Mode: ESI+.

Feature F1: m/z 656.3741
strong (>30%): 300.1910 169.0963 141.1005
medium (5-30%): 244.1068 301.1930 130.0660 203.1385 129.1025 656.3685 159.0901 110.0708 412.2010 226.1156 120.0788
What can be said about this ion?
Fragments with one fitting formula: 110.0708 C5H8N3+. No confident formula. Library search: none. Observed at 318 s.

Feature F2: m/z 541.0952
strong (>30%): 293.0418 [C15H10NaO5+] 271.0598 [C15H11O5+] 541.0947 [precursor]
medium (5-30%): 294.0452 455.0938 [C21H20NaO10+] 497.1011 345.0223 136.0745 327.0170 272.0616 363.0380 120.0809 523.0886 185.1616
Best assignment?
[M+Na]+ of C24H22O13; probably Malonylgenistin, O=C(O)CC(=O)OCC1OC(Oc2cc(O)c3c(=O)c(-c4ccc(O)cc4)coc3c2)C(O)C(O)C1O or a near isomer. Observed at 275 s.
Possible structures for C24H22O13 [M+Na]+ (probability): Malonylgenistin, O=C(O)CC(=O)OCC1OC(Oc2cc(O)c3c(=O)c(-c4ccc(O)cc4)coc3c2)C(O)C(O)C1O 0.22; O=C(O)CC(=O)OCC1OC(Oc2cc(O)c3c(=O)cc(-c4ccc(O)cc4)oc3c2)C(O)C(O)C1O 0.16; none of these 0.62

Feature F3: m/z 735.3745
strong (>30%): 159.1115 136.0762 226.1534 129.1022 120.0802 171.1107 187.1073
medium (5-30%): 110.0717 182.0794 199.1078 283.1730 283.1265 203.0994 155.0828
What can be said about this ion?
Fragments with one fitting formula: 136.0762 C8H10NO+. Often a marker: 136.0762 (tyrosine immonium); isomers are possible. No confident formula. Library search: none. Observed at 298 s.

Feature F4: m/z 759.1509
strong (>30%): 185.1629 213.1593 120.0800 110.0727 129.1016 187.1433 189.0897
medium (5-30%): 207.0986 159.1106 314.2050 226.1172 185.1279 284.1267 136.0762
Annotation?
Fragments with one fitting formula: 136.0762 C8H10NO+. Often a marker: 136.0762 (tyrosine immonium); isomers are possible. No confident formula. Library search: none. Observed at 316 s.

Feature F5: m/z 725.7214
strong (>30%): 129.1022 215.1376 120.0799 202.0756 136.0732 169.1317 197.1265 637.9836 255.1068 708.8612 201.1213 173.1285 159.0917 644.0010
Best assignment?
No confident formula. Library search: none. Observed at 282 s.

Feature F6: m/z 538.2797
strong (>30%): 148.0032 411.2493 502.2558
medium (5-30%): 518.2538 536.2611 520.2675 [C26H43NNaO6S+] 519.2459 484.2495 412.2539 149.0077 393.2378 150.0069 394.2371 207.1131
Which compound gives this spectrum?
[M+Na]+ of C26H45NO7S; probably Taurocholic acid, CC(CCC(=O)NCCS(=O)(=O)O)C1CCC2C3C(O)CC4CC(O)CCC4(C)C3CC(O)C12C or a near isomer. Likely class: Steroids and steroid derivatives. Observed at 317 s.
Possible structures for C26H45NO7S [M+Na]+ (probability): taurohyocholic acid, CC(CCC(=O)NCCS(=O)(=O)O)C1CCC2C3C(O)C(O)C4CC(O)CCC4(C)C3CCC12C 0.16; Taurocholic acid, CC(CCC(=O)NCCS(=O)(=O)O)C1CCC2C3C(O)CC4CC(O)CCC4(C)C3CC(O)C12C 0.12; CC(CCC(=O)NCCS(=O)(=O)O)C1CCC2C3CC(O)C4CC(O)CCC4(C)C3CC(O)C12C 0.04; CC(CCC(=O)NCCS(=O)(=O)O)C1CCC2C3C(O)CC4CC(O)CCC4(C)C3C(O)CC12C 0.03; none of these 0.65

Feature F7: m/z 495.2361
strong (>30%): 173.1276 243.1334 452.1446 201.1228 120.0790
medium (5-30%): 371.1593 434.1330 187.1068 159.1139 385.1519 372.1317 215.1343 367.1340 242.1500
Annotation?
No confident formula. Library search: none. Observed at 289 s.

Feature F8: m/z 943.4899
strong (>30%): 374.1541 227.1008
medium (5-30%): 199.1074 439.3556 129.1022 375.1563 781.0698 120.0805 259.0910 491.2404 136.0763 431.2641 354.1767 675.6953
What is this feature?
Fragments with one fitting formula: 136.0763 C8H10NO+. No confident formula. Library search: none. Observed at 307 s.

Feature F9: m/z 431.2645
strong (>30%): 159.0914 [C10H11N2+] 255.1470 [C13H21NO4+•] 272.1749 [C16H22N3O+] 130.0651 [C9H8N+] 170.0598 [C11H8NO+] 200.1428 [C14H18N+] 187.0866 [C11H11N2O+]
medium (5-30%): 227.1535 [C15H19N2+] 144.0797 [C10H10N+] 132.0812 [C9H10N+] 160.0946 245.1825 256.1497 283.1427 [C17H19N2O2+]
Which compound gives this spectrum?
[M+H]+ of C23H34N4O4; a weak lead is CCC(C)C(NC(=O)C(N)Cc1c[nH]c2ccccc12)C(=O)NC(CC(C)C)C(=O)O or something close to it. Observed at 308 s.
Possible structures for C23H34N4O4 [M+H]+ (probability): CCC(C)C(NC(=O)C(N)Cc1c[nH]c2ccccc12)C(=O)NC(CC(C)C)C(=O)O 0.13; CCC(C)C(NC(=O)C(CC(C)C)NC(=O)C(N)Cc1c[nH]c2ccccc12)C(=O)O 0.11; CCC(C)C(NC(=O)C(NC(=O)C(N)Cc1c[nH]c2ccccc12)C(C)CC)C(=O)O 0.09; CC(C)CC(NC(=O)C(CC(C)C)NC(=O)C(N)Cc1c[nH]c2ccccc12)C(=O)O 0.09; none of these 0.58

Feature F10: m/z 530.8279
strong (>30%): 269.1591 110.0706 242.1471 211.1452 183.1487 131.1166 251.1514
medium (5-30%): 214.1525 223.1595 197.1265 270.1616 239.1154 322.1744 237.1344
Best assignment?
Fragments with one fitting formula: 110.0706 C5H8N3+. Often a marker: 110.0706 (histidine immonium); isomers are possible. No confident formula. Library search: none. Observed at 297 s.

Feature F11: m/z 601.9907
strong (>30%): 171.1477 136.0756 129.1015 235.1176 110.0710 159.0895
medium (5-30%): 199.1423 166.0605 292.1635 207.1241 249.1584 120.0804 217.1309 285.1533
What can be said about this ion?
No confident formula. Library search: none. Observed at 282 s.

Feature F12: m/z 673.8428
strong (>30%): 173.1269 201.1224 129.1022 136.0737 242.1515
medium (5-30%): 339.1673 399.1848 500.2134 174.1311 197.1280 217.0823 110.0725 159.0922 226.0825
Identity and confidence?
No confident formula. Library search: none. Observed at 278 s.

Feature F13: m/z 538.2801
strong (>30%): 148.0035 502.2588
medium (5-30%): 484.2467 538.2750 [precursor] 520.2662 [C26H43NNaO6S+] 503.2595 518.2195 485.2526 521.2751 519.2265 536.2352 395.2578 [C21H40NaO3S+]
weak (<5%): 376.2622 396.2564 [C22H38NO3S+]
Identity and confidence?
Ion C26H45NNaO7S+, likely [M+Na]+ of C26H45NO7S; structure open. Likely class: Steroids and steroid derivatives. Observed at 312 s.
Possible structures for C26H45NO7S [M+Na]+ (probability): taurohyocholic acid, CC(CCC(=O)NCCS(=O)(=O)O)C1CCC2C3C(O)C(O)C4CC(O)CCC4(C)C3CCC12C 0.30; CC(CCC(=O)NCCS(=O)(=O)O)C1CCC2C3C(O)CC4CC(O)CCC4(C)C3C(O)CC12C 0.04; CC(CCC(=O)NCCS(=O)(=O)O)C1CCC2C3CC(O)C4CC(O)CCC4(C)C3CC(O)C12C 0.04; none of these 0.62

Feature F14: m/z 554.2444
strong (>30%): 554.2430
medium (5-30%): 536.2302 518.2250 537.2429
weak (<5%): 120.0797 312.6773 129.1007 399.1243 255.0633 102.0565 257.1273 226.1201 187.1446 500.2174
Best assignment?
Losses from the precursor: 2 H2O to 518.2250. No confident formula. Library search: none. Observed at 307 s.

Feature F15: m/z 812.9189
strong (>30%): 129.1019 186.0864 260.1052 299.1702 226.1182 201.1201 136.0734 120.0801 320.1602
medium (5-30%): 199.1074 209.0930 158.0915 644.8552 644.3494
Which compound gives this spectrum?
Fragments with one fitting formula: 158.0915 C6H12N3O2+. No confident formula. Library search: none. Observed at 324 s.

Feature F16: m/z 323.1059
strong (>30%): 120.0805 166.0855 [C9H12NO2+] 112.0207 [C5H6NS+]
medium (5-30%): 130.0329 [C5H8NOS+] 277.0998 [C14H17N2O2S+] 103.0527 121.0848 146.0594 [C9H8NO+] 93.0719 114.0365 [C5H8NS+] 220.0934 259.1066 [C14H15N2O3+] 159.1029 101.0050 [C4H5OS+]
Best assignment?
Ion formula probably C15H19N2O4S+. Observed at 315 s.

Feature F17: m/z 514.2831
strong (>30%): 126.0219 [C2H8NO3S+] 335.2349 [C24H31O+] 337.2497 462.2661 208.0626 [C7H14NO4S+] 353.2466 [C24H33O2+] 460.2522 [C26H38NO4S+]
medium (5-30%): 478.2596 [C26H40NO5S+] 336.2399 159.1155 [C12H15+] 355.2609 [C24H35O2+] 480.2732 317.2254 [C24H29+] 307.2379
Best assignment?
Ion formula probably C26H44NO7S+. Likely class: Steroids and steroid derivatives. Observed at 317 s.

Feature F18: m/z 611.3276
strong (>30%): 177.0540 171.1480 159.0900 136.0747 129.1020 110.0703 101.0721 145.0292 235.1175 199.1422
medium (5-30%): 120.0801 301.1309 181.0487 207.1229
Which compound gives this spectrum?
No confident formula. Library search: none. Observed at 284 s.

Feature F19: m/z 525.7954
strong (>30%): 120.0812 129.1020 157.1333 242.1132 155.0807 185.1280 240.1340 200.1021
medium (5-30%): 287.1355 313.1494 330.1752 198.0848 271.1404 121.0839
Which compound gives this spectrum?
No confident formula. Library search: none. Observed at 284 s.

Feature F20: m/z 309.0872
strong (>30%): 263.0813 [C16H11N2O2+]
medium (5-30%): 206.0840 [C14H10N2+•] 264.0845 235.0860 [C15H11N2O+] 281.0946 234.0757 207.0930 180.0809 [C13H10N+] 309.0870 [precursor] 205.0747 [C14H9N2+] 291.0749 [C17H11N2O3+] 232.0612 [C12H10NO4+] 282.0974
weak (<5%): 233.0681
Which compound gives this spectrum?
[M+H]+ of C17H12N2O4, probably Flazin, O=C(O)c1cc2c([nH]c3ccccc32)c(-c2ccc(CO)o2)n1. Likely class: Harmala alkaloids. Observed at 294 s.
Possible structures for C17H12N2O4 [M+H]+ (probability): Flazin, O=C(O)c1cc2c([nH]c3ccccc32)c(-c2ccc(CO)o2)n1 0.80; none of these 0.20

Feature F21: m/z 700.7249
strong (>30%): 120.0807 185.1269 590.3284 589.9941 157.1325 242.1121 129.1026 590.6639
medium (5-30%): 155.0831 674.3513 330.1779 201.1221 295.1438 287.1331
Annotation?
No confident formula. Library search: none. Observed at 284 s.

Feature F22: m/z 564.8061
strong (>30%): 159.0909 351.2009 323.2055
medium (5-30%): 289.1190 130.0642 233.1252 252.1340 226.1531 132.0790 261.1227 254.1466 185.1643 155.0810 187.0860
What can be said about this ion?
Fragments with one fitting formula: 159.0909 C10H11N2+, 130.0642 C9H8N+. Often a marker: 159.0909 (tryptophan immonium), 130.0642 (indole methylene); isomers are possible. No confident formula. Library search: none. Observed at 293 s.

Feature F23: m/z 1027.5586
strong (>30%): 815.4077 [C41H67O12S2+] 816.4140 351.2009 1027.5555 [precursor] 465.2130
medium (5-30%): 563.3533 480.2754 817.4095 323.2044 354.1752 226.1214 [C15H16NO+] 466.2149 462.2662 261.1232 [C14H17N2O3+]
Best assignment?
Ion formula probably C52H87N2O14S2+. Another ion of the same compound would help confirm this. Observed at 308 s.

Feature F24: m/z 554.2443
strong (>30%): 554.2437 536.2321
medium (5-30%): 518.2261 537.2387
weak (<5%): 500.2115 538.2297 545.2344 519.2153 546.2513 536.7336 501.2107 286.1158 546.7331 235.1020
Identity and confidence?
Losses from the precursor: H2O to 536.2321, 3 H2O to 500.2115. No confident formula. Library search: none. Observed at 312 s.

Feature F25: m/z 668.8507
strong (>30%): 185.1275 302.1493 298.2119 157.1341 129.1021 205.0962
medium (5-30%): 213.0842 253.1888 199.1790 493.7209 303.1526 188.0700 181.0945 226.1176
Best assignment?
Fragments with one fitting formula: 157.1341 C8H17N2O+. No confident formula. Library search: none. Observed at 276 s.

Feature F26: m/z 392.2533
strong (>30%): 120.0811 233.1638 [C14H21N2O+]
medium (5-30%): 121.0825 261.1559 199.1813 [C11H23N2O+] 234.1664 159.0896 245.0974 279.1689 [C15H23N2O3+] 188.0720 132.0900 136.0746 [C8H10NO+] 260.0779 130.0818
What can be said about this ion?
[M+H]+ of C21H33N3O4; a weak lead is Phe-Ile-Ile, CCC(C)C(NC(=O)C(NC(=O)C(N)Cc1ccccc1)C(C)CC)C(=O)O or something close to it. Observed at 280 s.
Possible structures for C21H33N3O4 [M+H]+ (probability): Phe-Ile-Ile, CCC(C)C(NC(=O)C(NC(=O)C(N)Cc1ccccc1)C(C)CC)C(=O)O 0.23; Phe-Leu-Ile, CCC(C)C(NC(=O)C(CC(C)C)NC(=O)C(N)Cc1ccccc1)C(=O)O 0.17; Phe-Leu-Leu, CC(C)CC(NC(=O)C(CC(C)C)NC(=O)C(N)Cc1ccccc1)C(=O)O 0.05; Phe-Ile-Leu, CCC(C)C(NC(=O)C(N)Cc1ccccc1)C(=O)NC(CC(C)C)C(=O)O 0.04; Ile-Phe-Ile, CCC(C)C(N)C(=O)NC(Cc1ccccc1)C(=O)NC(C(=O)O)C(C)CC 0.03; none of these 0.48

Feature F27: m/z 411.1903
strong (>30%): 177.0540 [C10H9O3+ feruloyl acylium] 145.0287 [C9H5O2+] 147.0442 [C9H7O2+ coumaroyl acylium]
medium (5-30%): 178.0599 235.1440 [C13H19N2O2+] 149.0601 [C9H9O2+] 265.1468 146.0325 148.0457 117.0329 [C8H5O+] 344.9907 159.0921 [C10H11N2+] 363.0008 119.0505
What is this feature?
[M+H]+ of C23H26N2O5, probably COc1cc(C=CC(=O)NCCCCNC(=O)C=Cc2ccc(O)cc2)ccc1O. Observed at 302 s.
Possible structures for C23H26N2O5 [M+H]+ (probability): COc1cc(C=CC(=O)NCCCCNC(=O)C=Cc2ccc(O)cc2)ccc1O 0.75; none of these 0.25

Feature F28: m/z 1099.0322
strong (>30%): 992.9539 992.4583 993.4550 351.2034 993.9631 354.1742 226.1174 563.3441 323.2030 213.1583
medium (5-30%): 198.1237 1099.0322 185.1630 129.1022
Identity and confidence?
No confident formula. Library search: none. Observed at 314 s.

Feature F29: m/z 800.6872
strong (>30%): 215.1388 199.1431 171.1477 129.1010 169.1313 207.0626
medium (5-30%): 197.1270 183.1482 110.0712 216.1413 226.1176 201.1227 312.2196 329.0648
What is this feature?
No confident formula. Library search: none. Observed at 302 s.

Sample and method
Organism or sample type: Mus musculus
MS platform: maXis
Preparation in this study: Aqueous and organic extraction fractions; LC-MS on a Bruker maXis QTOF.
Extract: aqueous
Project: Mouse dataset
